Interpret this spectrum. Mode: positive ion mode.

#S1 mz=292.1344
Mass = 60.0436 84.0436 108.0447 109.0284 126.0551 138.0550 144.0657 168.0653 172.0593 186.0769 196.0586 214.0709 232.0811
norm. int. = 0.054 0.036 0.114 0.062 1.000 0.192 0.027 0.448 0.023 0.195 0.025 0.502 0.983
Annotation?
Low-mass fragments fit 126.0551 C6H8NO2+, 108.0447 C6H6NO+, 60.0436 C2H6NO+. No formula scored well. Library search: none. RT 2.2 min.

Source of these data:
Source: Penicillium atrosanguineum
MS platform: 6545 Q-TOF LC/MS
Preparation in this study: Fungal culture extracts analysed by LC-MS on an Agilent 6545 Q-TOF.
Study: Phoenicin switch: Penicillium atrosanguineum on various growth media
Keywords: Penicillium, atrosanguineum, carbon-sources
